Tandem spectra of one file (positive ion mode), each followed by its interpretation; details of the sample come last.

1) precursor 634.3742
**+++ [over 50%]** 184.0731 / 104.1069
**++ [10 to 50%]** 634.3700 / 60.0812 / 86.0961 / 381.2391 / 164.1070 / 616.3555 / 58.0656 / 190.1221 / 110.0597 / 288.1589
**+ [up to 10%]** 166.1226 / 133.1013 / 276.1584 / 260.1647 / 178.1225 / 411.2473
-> By mass alone: 166.1226 C10H16NO+, 164.1070 C10H14NO+, 110.0597 C6H8NO+, 104.1069 C5H14NO+, 86.0961 C5H12N+, 60.0812 C3H10N+, 58.0656 C3H8N+. Formula: undetermined. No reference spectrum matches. Elutes at 220 s.

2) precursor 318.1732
**+++ [over 50%]** 193.1586 [C13H21O+] / 95.0855 [C7H11+] / 81.0700 [C6H9+] / 109.1012 [C8H13+]
**++ [10 to 50%]** 318.1732 [precursor] / 97.0648 [C6H9O+] / 175.1480 [C13H19+] / 109.0648 [C7H9O+] / 93.0699 [C7H9+] / 69.0702 [C5H9+] / 165.1638 [C12H21+] / 83.0856 [C6H11+] / 55.0547 [C4H7+] / 67.0546 [C5H7+] / 121.1011 / 133.1012 / 97.1012 [C7H13+] / 107.0855 [C8H11+]
-> Likely formula C15H27NO4S ([M+H]+, ion C15H28NO4S+). Elutes at 222 s.

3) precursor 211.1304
**+++ [over 50%]** 95.0855 [C7H11+] / 211.1303 [precursor] / 109.1011 [C8H13+] / 81.0700 [C6H9+]
**++ [10 to 50%]** 165.1638 / 69.0703 [C5H9+] / 67.0545 [C5H7+] / 123.1169 / 83.0855 [C6H11+] / 109.0648 [C7H9O+] / 175.1482 / 55.0547 [C4H7+] / 193.1587 / 72.0810 / 97.1011 [C7H13+]
**+ [up to 10%]** 119.0856 [C9H11+] / 86.0965 / 97.0648 [C6H9O+]
-> Tentative composition C10H20NaO3+. The call may need more than this one scan. Elutes at 223 s.

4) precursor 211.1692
**+++ [over 50%]** 95.0854 [C7H11+] / 175.1480 [C13H19+] / 109.1012 [C8H13+] / 81.0700 [C6H9+]
**++ [10 to 50%]** 97.0648 [C6H9O+] / 83.0856 [C6H11+] / 133.1009 / 193.1591 [C13H21O+] / 69.0701 [C5H9+] / 211.1694 [precursor] / 67.0546 [C5H7+] / 93.0698 [C7H9+] / 97.1013 [C7H13+] / 119.0854 / 55.0547 [C4H7+] / 147.1168 [C11H15+] / 71.0494 [C4H7O+] / 111.0805 [C7H11O+]
-> Probably FA 13:1;O, C13H24O3, as [M+H-H2O]+. Elutes at 225 s.

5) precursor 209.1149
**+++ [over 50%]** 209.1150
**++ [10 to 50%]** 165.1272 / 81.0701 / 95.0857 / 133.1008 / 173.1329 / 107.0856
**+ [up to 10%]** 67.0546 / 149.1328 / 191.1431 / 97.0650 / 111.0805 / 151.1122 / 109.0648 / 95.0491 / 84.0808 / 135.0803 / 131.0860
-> By mass alone: 135.0803 C9H11O+, 111.0805 C7H11O+, 97.0650 C6H9O+, 95.0857 C7H11+, 84.0808 C5H10N+, 81.0701 C6H9+, 67.0546 C5H7+. Formula: undetermined. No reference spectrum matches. Elutes at 226 s.

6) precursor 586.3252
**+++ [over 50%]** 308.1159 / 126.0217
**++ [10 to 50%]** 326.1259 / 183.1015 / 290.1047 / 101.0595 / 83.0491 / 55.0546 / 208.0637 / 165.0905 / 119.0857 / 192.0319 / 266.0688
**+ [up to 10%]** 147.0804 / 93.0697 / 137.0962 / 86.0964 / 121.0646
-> By mass alone: 137.0962 C9H13O+, 121.0646 C8H9O+, 119.0857 C9H11+, 101.0595 C5H9O2+, 93.0697 C7H9+, 86.0964 C5H12N+, 83.0491 C5H7O+, 55.0546 C4H7+. Tentative formulas, best first: C26H52NO11S+ (97% of fragment height). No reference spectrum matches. Elutes at 228 s.

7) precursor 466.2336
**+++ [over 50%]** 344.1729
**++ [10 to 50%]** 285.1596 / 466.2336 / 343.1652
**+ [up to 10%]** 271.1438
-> Tentative formulas, best first: C26H32N3O5+ (89% of fragment height). Top candidate: [M+H]+ of C26H31N3O5. Assuming C26H32N3O5+: fragment formulas: 343.1652 C19H23N2O4+, 285.1596 C17H21N2O2+, 271.1438 C16H19N2O2+. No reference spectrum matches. Elutes at 228 s.

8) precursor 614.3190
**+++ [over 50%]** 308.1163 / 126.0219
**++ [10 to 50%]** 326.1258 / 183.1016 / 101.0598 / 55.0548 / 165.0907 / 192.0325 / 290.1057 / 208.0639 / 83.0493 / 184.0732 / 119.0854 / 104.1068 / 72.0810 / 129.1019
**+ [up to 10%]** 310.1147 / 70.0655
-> By mass alone: 129.1019 C6H13N2O+, 119.0854 C9H11+, 104.1068 C5H14NO+, 101.0598 C5H9O2+, 83.0493 C5H7O+, 72.0810 C4H10N+, 70.0655 C4H8N+, 55.0548 C4H7+. Formula: undetermined. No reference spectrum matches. Elutes at 235 s.

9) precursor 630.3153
**+++ [over 50%]** 308.1161 [C19H15N3Na+] / 126.0219
**++ [10 to 50%]** 326.1267 [C19H17N3NaO+] / 101.0598 [C5H9O2+] / 183.1015 [C10H15O3+] / 83.0492 [C5H7O+] / 165.0910 [C10H13O2+] / 290.1060 / 55.0547 [C4H7+] / 192.0327 / 119.0854 [C9H11+] / 208.0635 [C13H8N2O+•] / 266.0686 [C16H9N3Na+]
**+ [up to 10%]** 147.0805 [C10H11O+] / 137.0963 [C9H13O+] / 121.0648 [C8H9O+] / 93.0700 [C7H9+] / 99.0804 [C6H11O+]
-> Tentative composition C34H45N3NaO7+. This ion alone may not settle the call. Elutes at 235 s.

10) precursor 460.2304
**+++ [over 50%]** 442.2196 [C23H33NNaO6+]
**++ [10 to 50%]** 276.1205 [C13H19NNaO4+] / 246.1100 [C12H17NNaO3+] / 414.2246 [C22H33NNaO5+]
**+ [up to 10%]** 460.2305 [precursor] / 219.0988 [C11H16NaO3+]
-> Likely formula C23H35NO7 ([M+Na]+, ion C23H35NNaO7+). Elutes at 235 s.

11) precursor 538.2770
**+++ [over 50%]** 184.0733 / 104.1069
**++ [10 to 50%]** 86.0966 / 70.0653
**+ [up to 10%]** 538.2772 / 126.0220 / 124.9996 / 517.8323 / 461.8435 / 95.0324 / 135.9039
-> By mass alone: 104.1069 C5H14NO+, 86.0966 C5H12N+, 70.0653 C4H8N+. Formula: undetermined. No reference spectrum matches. Elutes at 237 s.

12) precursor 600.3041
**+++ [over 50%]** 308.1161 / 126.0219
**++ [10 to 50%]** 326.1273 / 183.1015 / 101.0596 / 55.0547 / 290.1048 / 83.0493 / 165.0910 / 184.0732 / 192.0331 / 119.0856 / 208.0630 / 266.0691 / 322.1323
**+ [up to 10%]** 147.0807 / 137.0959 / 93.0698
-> Tentative formulas, best first: C26H50NO12S+ (96% of fragment height). Assuming C26H50NO12S+: peaks explained: 326.1273 C12H24NO7S+, 322.1323 C13H24NO6S+, 308.1161 C12H22NO6S+, 290.1048 C12H20NO5S+, 266.0691 C9H16NO6S+, 208.0630 C7H14NO4S+, 192.0331 C6H10NO4S+, 183.1015 C10H15O3+, 165.0910 C10H13O2+, 147.0807 C10H11O+, 137.0959 C9H13O+, 119.0856 C9H11+, 101.0596 C5H9O2+, 93.0698 C7H9+, 83.0493 C5H7O+, 55.0547 C4H7+. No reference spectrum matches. Elutes at 238 s.

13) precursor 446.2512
**+++ [over 50%]** 446.2512 [precursor]
**++ [10 to 50%]** 276.1205 [C13H19NNaO4+] / 246.1100 [C12H17NNaO3+] / 223.1306 [C11H20NaO3+]
**+ [up to 10%]** 428.2408 [C23H35NNaO5+] / 416.2425 / 136.0615 / 398.2291 / 126.0216 / 410.2310
-> Likely formula C23H37NO6 ([M+Na]+, ion C23H37NNaO6+). Elutes at 239 s.

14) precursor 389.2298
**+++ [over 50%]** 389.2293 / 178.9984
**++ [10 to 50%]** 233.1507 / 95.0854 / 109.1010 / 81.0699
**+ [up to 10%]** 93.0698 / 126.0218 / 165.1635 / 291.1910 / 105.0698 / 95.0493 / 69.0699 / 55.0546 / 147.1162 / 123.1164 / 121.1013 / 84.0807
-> Tentative composition C21H34NaO5+. Elutes at 239 s.

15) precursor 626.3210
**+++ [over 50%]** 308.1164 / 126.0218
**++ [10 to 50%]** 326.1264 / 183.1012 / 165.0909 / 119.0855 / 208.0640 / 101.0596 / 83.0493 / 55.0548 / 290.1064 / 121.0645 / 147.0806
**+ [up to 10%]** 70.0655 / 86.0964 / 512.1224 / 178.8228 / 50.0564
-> By mass alone: 121.0645 C8H9O+, 119.0855 C9H11+, 101.0596 C5H9O2+, 86.0964 C5H12N+, 83.0493 C5H7O+, 70.0655 C4H8N+. Formula: undetermined. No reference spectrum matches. Elutes at 240 s.

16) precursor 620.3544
**+++ [over 50%]** 184.0733 [C5H15NO4P+] / 104.1069 [C5H14NO+]
**++ [10 to 50%]** 86.0965 [C5H12N+]
**+ [up to 10%]** 124.9999 [C2H6O4P+] / 126.0218 / 60.0812 [C3H10N+] / 308.1157 / 602.3432
-> Tentative composition C30H55NO10P+. Class: Glycerophospholipids. Elutes at 240 s.

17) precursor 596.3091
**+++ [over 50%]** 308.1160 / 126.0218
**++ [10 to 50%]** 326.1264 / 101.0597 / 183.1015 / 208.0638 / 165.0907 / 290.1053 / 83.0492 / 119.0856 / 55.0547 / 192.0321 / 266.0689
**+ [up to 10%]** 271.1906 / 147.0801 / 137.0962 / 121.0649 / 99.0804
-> Tentative formulas, best first: C27H50NO11S+ (100% of fragment height). Assuming C27H50NO11S+: fragments: 326.1264 C12H24NO7S+, 308.1160 C12H22NO6S+, 290.1053 C12H20NO5S+, 271.1906 C15H27O4+, 266.0689 C9H16NO6S+, 208.0638 C7H14NO4S+, 192.0321 C6H10NO4S+, 183.1015 C10H15O3+, 165.0907 C10H13O2+, 147.0801 C10H11O+, 137.0962 C9H13O+, 121.0649 C8H9O+, 119.0856 C9H11+, 101.0597 C5H9O2+, 99.0804 C6H11O+, 83.0492 C5H7O+, 55.0547 C4H7+. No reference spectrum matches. Elutes at 241 s.

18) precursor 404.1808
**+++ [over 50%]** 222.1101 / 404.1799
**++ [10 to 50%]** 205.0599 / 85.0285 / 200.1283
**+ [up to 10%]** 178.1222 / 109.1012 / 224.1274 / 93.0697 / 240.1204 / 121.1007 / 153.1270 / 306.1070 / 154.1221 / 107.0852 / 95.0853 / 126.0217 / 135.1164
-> By mass alone: 153.1270 C10H17O+, 109.1012 C8H13+, 93.0697 C7H9+, 85.0285 C4H5O2+. Tentative formulas, best first: C20H26N3O6+ (89% of fragment height). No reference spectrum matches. Elutes at 243 s.

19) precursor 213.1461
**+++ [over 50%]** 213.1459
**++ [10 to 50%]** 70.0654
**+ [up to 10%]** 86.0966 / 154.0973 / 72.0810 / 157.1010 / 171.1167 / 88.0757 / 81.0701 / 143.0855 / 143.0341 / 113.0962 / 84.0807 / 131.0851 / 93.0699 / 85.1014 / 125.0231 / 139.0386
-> By mass alone: 154.0973 C7H12N3O+, 85.1014 C6H13+. Formula: undetermined. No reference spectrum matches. Elutes at 243 s.

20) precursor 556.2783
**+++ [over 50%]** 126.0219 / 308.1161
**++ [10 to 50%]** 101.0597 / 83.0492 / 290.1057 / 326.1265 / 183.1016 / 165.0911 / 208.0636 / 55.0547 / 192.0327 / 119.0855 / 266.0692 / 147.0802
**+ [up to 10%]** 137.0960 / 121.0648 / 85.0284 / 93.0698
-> Tentative formulas, best first: C24H46NO11S+ (100% of fragment height). Assuming C24H46NO11S+: fragments: 326.1265 C12H24NO7S+, 308.1161 C12H22NO6S+, 290.1057 C12H20NO5S+, 266.0692 C9H16NO6S+, 208.0636 C7H14NO4S+, 192.0327 C6H10NO4S+, 183.1016 C10H15O3+, 165.0911 C10H13O2+, 147.0802 C10H11O+, 137.0960 C9H13O+, 121.0648 C8H9O+, 119.0855 C9H11+, 101.0597 C5H9O2+, 93.0698 C7H9+, 85.0284 C4H5O2+, 83.0492 C5H7O+, 55.0547 C4H7+. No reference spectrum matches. Elutes at 244 s.

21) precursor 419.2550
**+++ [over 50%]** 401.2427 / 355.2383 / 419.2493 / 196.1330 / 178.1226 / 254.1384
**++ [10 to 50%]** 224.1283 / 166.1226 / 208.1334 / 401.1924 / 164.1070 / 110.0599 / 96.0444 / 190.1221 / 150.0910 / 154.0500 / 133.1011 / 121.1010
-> Losses from the precursor: CH2O2 + H2O to 355.2383. By mass alone: 166.1226 C10H16NO+, 164.1070 C10H14NO+, 154.0500 C7H8NO3+, 150.0910 C9H12NO+, 110.0599 C6H8NO+, 96.0444 C5H6NO+. Tentative formulas, best first: C23H35N2O5+ (95% of fragment height). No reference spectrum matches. Elutes at 244 s.

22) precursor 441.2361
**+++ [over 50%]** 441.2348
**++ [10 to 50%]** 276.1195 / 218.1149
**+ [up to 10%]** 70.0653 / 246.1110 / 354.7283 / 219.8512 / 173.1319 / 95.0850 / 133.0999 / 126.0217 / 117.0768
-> By mass alone: 173.1319 C13H17+, 95.0850 C7H11+, 70.0653 C4H8N+. Formula: undetermined. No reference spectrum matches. Elutes at 244 s.

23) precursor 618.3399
**+++ [over 50%]** 184.0732 [C5H15NO4P+] / 104.1069 [C5H14NO+]
**++ [10 to 50%]** 86.0965 [C5H12N+]
**+ [up to 10%]** 124.9998 [C2H6O4P+] / 60.0812 [C3H10N+] / 600.3292
-> Likely formula C30H52NO10P ([M+H]+, ion C30H53NO10P+). Class: Glycerophospholipids. Elutes at 245 s.

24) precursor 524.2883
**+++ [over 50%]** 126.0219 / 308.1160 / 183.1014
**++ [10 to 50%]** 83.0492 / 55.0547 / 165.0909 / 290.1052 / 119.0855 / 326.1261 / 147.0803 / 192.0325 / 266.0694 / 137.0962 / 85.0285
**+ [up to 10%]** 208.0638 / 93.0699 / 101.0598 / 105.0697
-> By mass alone: 137.0962 C9H13O+, 119.0855 C9H11+, 105.0697 C8H9+, 101.0598 C5H9O2+, 93.0699 C7H9+, 85.0285 C4H5O2+, 83.0492 C5H7O+, 55.0547 C4H7+. Tentative formulas, best first: C24H46NO9S+ (100% of fragment height). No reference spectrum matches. Elutes at 247 s.

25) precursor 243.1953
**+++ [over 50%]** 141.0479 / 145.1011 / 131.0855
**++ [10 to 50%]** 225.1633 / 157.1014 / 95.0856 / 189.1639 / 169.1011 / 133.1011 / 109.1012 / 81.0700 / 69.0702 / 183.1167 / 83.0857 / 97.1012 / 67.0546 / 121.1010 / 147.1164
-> Losses from the precursor: 3 H2O to 189.1639. By mass alone: 109.1012 C8H13+, 97.1012 C7H13+, 95.0856 C7H11+, 83.0857 C6H11+, 81.0700 C6H9+, 69.0702 C5H9+, 67.0546 C5H7+. Formula: undetermined. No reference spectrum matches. Elutes at 247 s.

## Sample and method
Source given for the study: environmental samples
MS platform: Q Exactive
Method: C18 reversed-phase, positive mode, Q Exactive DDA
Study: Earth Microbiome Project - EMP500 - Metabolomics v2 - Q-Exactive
